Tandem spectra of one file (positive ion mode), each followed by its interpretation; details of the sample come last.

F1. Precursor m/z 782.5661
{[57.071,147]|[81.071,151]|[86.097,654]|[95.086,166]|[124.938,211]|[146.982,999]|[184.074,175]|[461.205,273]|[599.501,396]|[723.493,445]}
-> Best ion formula, uncertain: C42H82NNaO8P+. Class: Glycerophospholipids. Elutes at 528 s. CE 40.
Peak formulas, by exact mass: 57.071 = C4H9+ | 81.071 = C6H9+ | 86.097 = C5H12N+ | 95.086 = C7H11+ | 146.982 = C2H5NaO4P+ | 599.501 = C37H68NaO4+ (C5H14NO4P lost)

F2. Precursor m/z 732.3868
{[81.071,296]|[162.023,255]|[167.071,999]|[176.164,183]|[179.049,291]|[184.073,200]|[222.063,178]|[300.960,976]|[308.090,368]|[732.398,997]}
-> Small ions: 81.071 C6H9+. No formula scored well. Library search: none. Elutes at 531 s. CE 40.

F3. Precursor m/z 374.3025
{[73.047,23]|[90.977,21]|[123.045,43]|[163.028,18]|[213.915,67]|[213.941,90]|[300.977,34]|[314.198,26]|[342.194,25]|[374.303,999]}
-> Small ions: 123.045 C7H7O2+. No formula scored well. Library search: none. Elutes at 534 s. CE 40.

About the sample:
Organism or sample type: Triticum aestivum
MS platform: Thermo Q Exactive HF-X Orbitrap
Extract: 80% methanol
Method: positive polarity, C18
Strain: Zhoumai 22
Material: grain
Run details: cultivar: ZM22; sample source: wheat grains
Project: Comparative untargeted metabolomics analysis the wheat grains in cultivars zhengmai 7698 and zhoumai 22
